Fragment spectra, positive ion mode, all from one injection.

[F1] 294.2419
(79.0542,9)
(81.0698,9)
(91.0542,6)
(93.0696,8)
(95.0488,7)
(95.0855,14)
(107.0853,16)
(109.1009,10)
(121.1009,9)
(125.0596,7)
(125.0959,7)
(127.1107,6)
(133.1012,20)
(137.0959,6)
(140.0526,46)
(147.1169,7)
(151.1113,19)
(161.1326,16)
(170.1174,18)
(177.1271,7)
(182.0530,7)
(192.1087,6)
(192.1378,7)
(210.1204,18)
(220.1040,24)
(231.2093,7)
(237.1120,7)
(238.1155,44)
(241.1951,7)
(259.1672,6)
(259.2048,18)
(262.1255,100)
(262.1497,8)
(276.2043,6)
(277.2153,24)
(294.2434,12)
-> Small ions: 170.1174 C9H16NO2+, 161.1326 C12H17+, 151.1113 C10H15O+, 147.1169 C11H15+, 137.0959 C9H13O+, 125.0959 C8H13O+, 125.0596 C7H9O2+, 121.1009 C9H13+, 109.1009 C8H13+, 107.0853 C8H11+, 95.0855 C7H11+, 95.0488 C6H7O+, 93.0696 C7H9+, 91.0542 C7H7+, 81.0698 C6H9+, 79.0542 C6H7+. Elutes at 10.1 min.

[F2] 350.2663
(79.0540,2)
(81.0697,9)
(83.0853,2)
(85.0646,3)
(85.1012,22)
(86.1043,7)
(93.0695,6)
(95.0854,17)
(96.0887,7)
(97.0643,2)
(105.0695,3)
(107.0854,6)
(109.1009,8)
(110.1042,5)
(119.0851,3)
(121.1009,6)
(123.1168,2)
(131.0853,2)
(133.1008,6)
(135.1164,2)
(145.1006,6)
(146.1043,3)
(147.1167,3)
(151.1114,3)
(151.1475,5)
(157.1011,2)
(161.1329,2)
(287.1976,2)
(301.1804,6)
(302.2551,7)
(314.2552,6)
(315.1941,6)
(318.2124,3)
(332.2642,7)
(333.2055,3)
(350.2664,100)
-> Small ions: 151.1475 C11H19+, 147.1167 C11H15+, 135.1164 C10H15+, 131.0853 C10H11+, 123.1168 C9H15+, 121.1009 C9H13+, 119.0851 C9H11+, 109.1009 C8H13+, 107.0854 C8H11+, 105.0695 C8H9+, 97.0643 C6H9O+, 95.0854 C7H11+, 93.0695 C7H9+, 85.1012 C6H13+, 85.0646 C5H9O+, 83.0853 C6H11+, 81.0697 C6H9+, 79.0540 C6H7+. Elutes at 10.2 min.

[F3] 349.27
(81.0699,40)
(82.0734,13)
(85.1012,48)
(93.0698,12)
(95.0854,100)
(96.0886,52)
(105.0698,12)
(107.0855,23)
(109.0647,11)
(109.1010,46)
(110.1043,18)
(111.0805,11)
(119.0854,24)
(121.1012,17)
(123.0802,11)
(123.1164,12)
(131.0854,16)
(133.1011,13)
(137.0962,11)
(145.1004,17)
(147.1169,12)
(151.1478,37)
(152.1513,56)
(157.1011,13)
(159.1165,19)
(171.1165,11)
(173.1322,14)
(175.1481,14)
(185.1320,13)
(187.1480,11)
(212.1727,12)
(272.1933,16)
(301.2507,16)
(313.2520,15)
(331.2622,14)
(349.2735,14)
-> Small ions: 151.1478 C11H19+, 147.1169 C11H15+, 137.0962 C9H13O+, 131.0854 C10H11+, 123.1164 C9H15+, 123.0802 C8H11O+, 121.1012 C9H13+, 119.0854 C9H11+, 111.0805 C7H11O+, 109.1010 C8H13+, 109.0647 C7H9O+, 107.0855 C8H11+, 105.0698 C8H9+, 95.0854 C7H11+, 93.0698 C7H9+, 85.1012 C6H13+, 81.0699 C6H9+. Elutes at 10.2 min.

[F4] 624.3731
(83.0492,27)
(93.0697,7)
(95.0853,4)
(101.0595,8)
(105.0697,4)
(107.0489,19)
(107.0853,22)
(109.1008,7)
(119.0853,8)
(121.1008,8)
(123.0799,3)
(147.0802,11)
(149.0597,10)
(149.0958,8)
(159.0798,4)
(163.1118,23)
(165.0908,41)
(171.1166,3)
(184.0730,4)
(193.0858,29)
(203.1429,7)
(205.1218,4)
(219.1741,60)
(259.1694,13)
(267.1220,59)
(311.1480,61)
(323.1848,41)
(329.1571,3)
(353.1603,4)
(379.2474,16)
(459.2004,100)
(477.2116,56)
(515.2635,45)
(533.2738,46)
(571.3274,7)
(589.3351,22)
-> Small ions: 163.1118 C11H15O+, 149.0958 C10H13O+, 121.1008 C9H13+, 119.0853 C9H11+, 109.1008 C8H13+, 107.0853 C8H11+, 107.0489 C7H7O+, 101.0595 C5H9O2+, 93.0697 C7H9+, 83.0492 C5H7O+. Elutes at 10.2 min.

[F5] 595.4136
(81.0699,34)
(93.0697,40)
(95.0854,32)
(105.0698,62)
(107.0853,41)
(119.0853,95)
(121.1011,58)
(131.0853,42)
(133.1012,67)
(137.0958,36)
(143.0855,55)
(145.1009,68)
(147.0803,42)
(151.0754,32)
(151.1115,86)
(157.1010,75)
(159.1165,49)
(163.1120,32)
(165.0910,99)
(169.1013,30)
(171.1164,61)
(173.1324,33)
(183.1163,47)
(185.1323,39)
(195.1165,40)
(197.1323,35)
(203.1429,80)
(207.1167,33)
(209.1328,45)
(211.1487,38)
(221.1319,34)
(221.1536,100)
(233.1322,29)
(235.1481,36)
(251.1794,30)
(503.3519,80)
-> Small ions: 173.1324 C13H17+, 171.1164 C13H15+, 169.1013 C13H13+, 165.0910 C10H13O2+, 163.1120 C11H15O+, 159.1165 C12H15+, 157.1010 C12H13+, 151.1115 C10H15O+, 151.0754 C9H11O2+, 143.0855 C11H11+, 137.0958 C9H13O+, 131.0853 C10H11+, 121.1011 C9H13+, 119.0853 C9H11+, 107.0853 C8H11+, 105.0698 C8H9+, 95.0854 C7H11+, 93.0697 C7H9+, 81.0699 C6H9+. Elutes at 10.3 min.

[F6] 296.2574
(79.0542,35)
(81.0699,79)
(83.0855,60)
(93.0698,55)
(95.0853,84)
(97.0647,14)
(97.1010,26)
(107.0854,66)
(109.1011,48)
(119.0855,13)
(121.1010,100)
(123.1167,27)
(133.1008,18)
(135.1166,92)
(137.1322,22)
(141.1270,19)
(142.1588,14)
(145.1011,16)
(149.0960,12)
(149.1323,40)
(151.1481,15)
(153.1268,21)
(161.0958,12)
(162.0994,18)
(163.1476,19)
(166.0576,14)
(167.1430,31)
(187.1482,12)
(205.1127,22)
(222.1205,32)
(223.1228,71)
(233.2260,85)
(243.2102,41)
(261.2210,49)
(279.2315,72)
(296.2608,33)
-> Small ions: 167.1430 C11H19O+, 163.1476 C12H19+, 153.1268 C10H17O+, 151.1481 C11H19+, 149.1323 C11H17+, 142.1588 C9H20N+, 141.1270 C9H17O+, 137.1322 C10H17+, 135.1166 C10H15+, 123.1167 C9H15+, 121.1010 C9H13+, 109.1011 C8H13+, 107.0854 C8H11+, 97.1010 C7H13+, 97.0647 C6H9O+, 95.0853 C7H11+, 93.0698 C7H9+, 83.0855 C6H11+, 81.0699 C6H9+, 79.0542 C6H7+. Elutes at 10.3 min.

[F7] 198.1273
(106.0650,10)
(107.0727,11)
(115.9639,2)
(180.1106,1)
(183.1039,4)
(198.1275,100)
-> Small ions: 106.0650 C7H8N+. Elutes at 10.4 min.

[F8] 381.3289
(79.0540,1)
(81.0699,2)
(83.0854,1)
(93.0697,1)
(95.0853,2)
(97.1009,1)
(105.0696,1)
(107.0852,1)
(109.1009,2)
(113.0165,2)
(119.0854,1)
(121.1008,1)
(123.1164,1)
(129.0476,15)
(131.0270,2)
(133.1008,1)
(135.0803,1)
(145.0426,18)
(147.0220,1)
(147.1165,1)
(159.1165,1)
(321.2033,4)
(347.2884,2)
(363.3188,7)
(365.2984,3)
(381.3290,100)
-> Small ions: 159.1165 C12H15+, 147.1165 C11H15+, 135.0803 C9H11O+, 123.1164 C9H15+, 121.1008 C9H13+, 109.1009 C8H13+, 107.0852 C8H11+, 95.0853 C7H11+, 93.0697 C7H9+, 81.0699 C6H9+. Elutes at 10.5 min.

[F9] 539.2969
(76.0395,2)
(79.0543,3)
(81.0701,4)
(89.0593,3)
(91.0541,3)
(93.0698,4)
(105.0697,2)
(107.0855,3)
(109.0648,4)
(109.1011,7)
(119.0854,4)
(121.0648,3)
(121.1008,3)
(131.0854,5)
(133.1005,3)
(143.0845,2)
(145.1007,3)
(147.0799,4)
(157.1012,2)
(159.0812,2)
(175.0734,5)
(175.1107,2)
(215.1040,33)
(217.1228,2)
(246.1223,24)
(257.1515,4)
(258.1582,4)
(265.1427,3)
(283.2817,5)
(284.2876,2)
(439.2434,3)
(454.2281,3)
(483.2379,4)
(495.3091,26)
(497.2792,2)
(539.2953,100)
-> Small ions: 157.1012 C12H13+, 131.0854 C10H11+, 121.1008 C9H13+, 121.0648 C8H9O+, 119.0854 C9H11+, 109.1011 C8H13+, 109.0648 C7H9O+, 107.0855 C8H11+, 105.0697 C8H9+, 93.0698 C7H9+, 91.0541 C7H7+, 89.0593 C4H9O2+, 81.0701 C6H9+, 79.0543 C6H7+, 76.0395 C2H6NO2+. Elutes at 10.6 min.

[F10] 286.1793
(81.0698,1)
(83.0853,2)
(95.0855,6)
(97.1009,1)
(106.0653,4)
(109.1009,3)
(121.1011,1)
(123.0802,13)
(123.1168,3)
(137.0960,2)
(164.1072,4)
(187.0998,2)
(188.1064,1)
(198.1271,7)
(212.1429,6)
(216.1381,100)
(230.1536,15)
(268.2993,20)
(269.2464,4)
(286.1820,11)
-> Small ions: 123.0802 C8H11O+, 95.0855 C7H11+. Elutes at 10.6 min.

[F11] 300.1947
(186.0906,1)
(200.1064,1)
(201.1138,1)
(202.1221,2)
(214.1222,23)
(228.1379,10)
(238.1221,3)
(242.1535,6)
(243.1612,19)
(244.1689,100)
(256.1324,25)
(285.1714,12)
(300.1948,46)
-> Unknown. Elutes at 10.7 min.

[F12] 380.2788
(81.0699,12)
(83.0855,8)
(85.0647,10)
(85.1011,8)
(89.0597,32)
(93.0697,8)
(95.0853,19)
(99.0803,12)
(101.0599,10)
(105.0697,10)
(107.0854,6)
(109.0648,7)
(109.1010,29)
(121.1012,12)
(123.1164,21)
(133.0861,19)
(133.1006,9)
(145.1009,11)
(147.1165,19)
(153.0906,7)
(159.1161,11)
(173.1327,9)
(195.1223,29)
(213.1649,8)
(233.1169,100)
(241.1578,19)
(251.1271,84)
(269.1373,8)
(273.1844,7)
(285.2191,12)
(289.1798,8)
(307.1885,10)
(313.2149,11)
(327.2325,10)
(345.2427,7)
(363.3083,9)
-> Small ions: 173.1327 C13H17+, 159.1161 C12H15+, 147.1165 C11H15+, 123.1164 C9H15+, 121.1012 C9H13+, 109.1010 C8H13+, 109.0648 C7H9O+, 107.0854 C8H11+, 105.0697 C8H9+, 101.0599 C5H9O2+, 99.0803 C6H11O+, 95.0853 C7H11+, 93.0697 C7H9+, 89.0597 C4H9O2+, 85.1011 C6H13+, 85.0647 C5H9O+, 83.0855 C6H11+, 81.0699 C6H9+. Possible markers: 89.0597 (polyethylene glycol unit). Elutes at 10.7 min.

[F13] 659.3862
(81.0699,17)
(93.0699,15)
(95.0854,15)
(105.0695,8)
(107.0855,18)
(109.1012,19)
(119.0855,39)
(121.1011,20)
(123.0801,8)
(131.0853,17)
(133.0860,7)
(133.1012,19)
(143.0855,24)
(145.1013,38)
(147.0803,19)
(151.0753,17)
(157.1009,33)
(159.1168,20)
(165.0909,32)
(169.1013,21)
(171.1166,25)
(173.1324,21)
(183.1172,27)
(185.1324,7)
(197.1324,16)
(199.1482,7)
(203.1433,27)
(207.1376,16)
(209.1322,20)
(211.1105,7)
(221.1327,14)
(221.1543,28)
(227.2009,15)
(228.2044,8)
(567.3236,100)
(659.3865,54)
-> Small ions: 173.1324 C13H17+, 171.1166 C13H15+, 169.1013 C13H13+, 165.0909 C10H13O2+, 159.1168 C12H15+, 157.1009 C12H13+, 151.0753 C9H11O2+, 143.0855 C11H11+, 131.0853 C10H11+, 123.0801 C8H11O+, 121.1011 C9H13+, 119.0855 C9H11+, 109.1012 C8H13+, 107.0855 C8H11+, 105.0695 C8H9+, 95.0854 C7H11+, 93.0699 C7H9+, 81.0699 C6H9+. Elutes at 10.8 min.

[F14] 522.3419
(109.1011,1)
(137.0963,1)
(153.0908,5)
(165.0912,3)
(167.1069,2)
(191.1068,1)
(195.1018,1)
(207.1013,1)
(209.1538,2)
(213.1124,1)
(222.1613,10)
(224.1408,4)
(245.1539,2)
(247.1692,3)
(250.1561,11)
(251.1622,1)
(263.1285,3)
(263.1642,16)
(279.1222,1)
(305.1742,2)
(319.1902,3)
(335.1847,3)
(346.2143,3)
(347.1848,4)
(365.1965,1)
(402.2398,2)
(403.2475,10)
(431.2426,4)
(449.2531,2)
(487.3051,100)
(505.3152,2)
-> No confident match or formula. Elutes at 10.8 min.

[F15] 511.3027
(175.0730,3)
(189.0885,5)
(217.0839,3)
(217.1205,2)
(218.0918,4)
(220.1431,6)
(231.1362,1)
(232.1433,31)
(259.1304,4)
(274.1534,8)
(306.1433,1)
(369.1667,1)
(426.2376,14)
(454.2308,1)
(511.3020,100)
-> Unassigned. Elutes at 10.8 min.

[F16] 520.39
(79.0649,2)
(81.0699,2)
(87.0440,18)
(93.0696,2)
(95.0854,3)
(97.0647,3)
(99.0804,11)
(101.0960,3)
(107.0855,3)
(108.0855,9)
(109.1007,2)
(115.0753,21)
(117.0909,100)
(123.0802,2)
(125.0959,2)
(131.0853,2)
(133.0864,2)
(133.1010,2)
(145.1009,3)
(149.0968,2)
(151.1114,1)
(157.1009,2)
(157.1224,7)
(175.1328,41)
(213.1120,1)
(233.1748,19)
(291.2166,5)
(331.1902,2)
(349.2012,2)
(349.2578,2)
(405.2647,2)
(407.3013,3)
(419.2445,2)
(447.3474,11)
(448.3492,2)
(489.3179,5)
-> Small ions: 157.1224 C9H17O2+, 117.0909 C6H13O2+, 115.0753 C6H11O2+, 99.0804 C6H11O+, 87.0440 C4H7O2+. Elutes at 10.8 min.
